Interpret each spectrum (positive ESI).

{"Spectrum": 1, "PrecMz": 229.0864, "peaks": [[229.087,999,"C14H13O3+ (precursor)"],[214.056,26],[213.054,52,"C13H9O3+ (loss of CH4)"],[211.076,38,"C14H11O2+ (loss of H2O)"],[201.054,72,"C12H9O3+ (loss of C2H4)"],[187.078,55],[187.042,51],[175.040,207,"C10H7O3+ (loss of C4H6)"],[163.966,36],[131.047,29]]}
Interpretation: Likely formula C14H12O3 ([M+H]+, ion C14H13O3+). RT = 694 s.
Ranked candidates: 0.04 2,2-dimethylpyrano[2,3-b]chromen-5-one, CC1(C)C=Cc2c(oc3ccccc3c2=O)O1 as [M+H]+; 0.03 Marmesin, CC(C)(O)C1Cc2cc3ccc(=O)oc3cc2O1 as [M+H-H2O]+; 0.03 2-prop-1-en-2-yl-2,3-dihydrofuro[2,3-g]chromen-6-one, C=C(C)C1Cc2cc3oc(=O)ccc3cc2O1 as [M+H]+; 0.03 angenomalin, C=C(C)C1Cc2c(ccc3ccc(=O)oc23)O1 as [M+H]+; 0.87 other

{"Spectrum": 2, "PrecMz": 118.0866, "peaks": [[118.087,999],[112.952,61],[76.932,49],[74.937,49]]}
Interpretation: Ion formula probably C5H12NO2+. RT = 698 s

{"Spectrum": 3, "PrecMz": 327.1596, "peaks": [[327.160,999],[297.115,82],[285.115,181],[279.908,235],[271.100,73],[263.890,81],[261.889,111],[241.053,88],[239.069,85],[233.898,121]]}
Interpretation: Ion formula probably C20H23O4+. RT = 710 s

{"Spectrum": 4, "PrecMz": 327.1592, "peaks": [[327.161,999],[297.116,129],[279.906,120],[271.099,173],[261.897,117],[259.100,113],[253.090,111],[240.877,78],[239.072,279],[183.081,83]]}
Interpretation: Likely formula C20H22O4 ([M+H]+, ion C20H23O4+). RT = 711 s

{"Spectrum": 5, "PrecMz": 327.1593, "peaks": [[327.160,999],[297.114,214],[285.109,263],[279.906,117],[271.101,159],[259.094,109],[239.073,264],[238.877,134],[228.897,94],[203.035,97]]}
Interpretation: Ion formula probably C20H23O4+. RT = 714 s

{"Spectrum": 6, "PrecMz": 750.5507, "peaks": [[750.549,999,"C41H77NNaO9+ (precursor)"],[748.495,80],[747.492,144],[622.485,32],[621.495,71,"C34H69O9+"],[599.498,31,"C37H68NaO4+"],[575.512,68],[496.328,25],[167.010,32],[148.996,61]]}
Interpretation: Ion formula C41H77NNaO9+; adduct and structure open. Class: Sphingolipids. Another ion of the same compound would help confirm this. RT = 717 s

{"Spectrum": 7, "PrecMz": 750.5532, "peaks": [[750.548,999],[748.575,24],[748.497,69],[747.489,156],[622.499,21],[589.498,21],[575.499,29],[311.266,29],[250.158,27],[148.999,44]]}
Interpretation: Ion formula C41H77NNaO9+; adduct and structure open. Another ion of the same compound would help confirm this. RT = 722 s

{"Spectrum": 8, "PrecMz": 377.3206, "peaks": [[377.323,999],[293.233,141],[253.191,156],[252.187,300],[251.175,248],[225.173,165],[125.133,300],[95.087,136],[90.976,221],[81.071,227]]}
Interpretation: Ion formula probably C28H41+. This scan alone may not settle the call. RT = 736 s

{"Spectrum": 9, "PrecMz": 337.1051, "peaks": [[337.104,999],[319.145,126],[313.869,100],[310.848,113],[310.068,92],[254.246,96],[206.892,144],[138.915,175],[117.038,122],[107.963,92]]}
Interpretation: Ion formula probably C18H18NaO5+. This scan alone may not settle the call. RT = 738 s

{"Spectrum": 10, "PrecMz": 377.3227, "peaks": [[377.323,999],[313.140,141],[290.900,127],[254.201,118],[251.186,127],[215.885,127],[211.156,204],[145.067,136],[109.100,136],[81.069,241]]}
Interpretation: Ion formula probably C28H41+. This scan alone may not settle the call. RT = 739 s

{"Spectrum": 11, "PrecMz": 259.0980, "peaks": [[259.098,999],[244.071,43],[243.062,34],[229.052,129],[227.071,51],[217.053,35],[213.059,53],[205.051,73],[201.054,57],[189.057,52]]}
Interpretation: Ion formula C15H15O4+; adduct and structure open. RT = 739 s

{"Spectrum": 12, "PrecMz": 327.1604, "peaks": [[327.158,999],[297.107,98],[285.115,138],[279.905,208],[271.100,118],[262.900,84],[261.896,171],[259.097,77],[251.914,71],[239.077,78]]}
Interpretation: Ion formula probably C20H23O4+. This scan alone may not settle the call. RT = 744 s

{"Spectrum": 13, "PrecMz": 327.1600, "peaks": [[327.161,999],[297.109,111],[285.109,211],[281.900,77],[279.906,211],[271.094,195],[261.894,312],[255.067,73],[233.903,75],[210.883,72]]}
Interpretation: Ion formula C20H23O4+; adduct and structure open. This scan alone may not settle the call. RT = 746 s

{"Spectrum": 14, "PrecMz": 754.5840, "peaks": [[738.585,212],[737.579,416],[736.570,999,"C43H78NO8+ (loss of H2O)"],[575.525,385],[574.516,489],[556.510,196,"C37H66NO2+"],[538.501,162],[280.265,399,"C18H34NO+"],[277.273,188],[276.268,489,"C19H34N+"]]}
Interpretation: Likely formula C43H79NO9 ([M+H]+, ion C43H80NO9+). RT = 750 s

{"Spectrum": 15, "PrecMz": 615.4997, "peaks": [[615.500,999,"C39H67O5+ (precursor)"],[598.493,50],[597.484,119],[541.465,51,"C36H61O3+ (loss of C3H6O2)"],[338.275,63],[337.273,124,"C21H37O3+"],[335.258,118,"C21H35O3+"],[219.175,50,"C15H23O+"],[135.116,110,"C10H15+"],[109.101,65,"C8H13+"]]}
Interpretation: Ion formula probably C39H67O5+. Class: Glycerolipids. RT = 753 s

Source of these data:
Sample origin: Citrus sinensis
MS platform: maXis 4G
Preparation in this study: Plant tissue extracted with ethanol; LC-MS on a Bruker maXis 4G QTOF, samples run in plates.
This injection: hlb disease rating: 1; material: Roots; genotype: rootstock: Swingle; strain: Hamlin
Project: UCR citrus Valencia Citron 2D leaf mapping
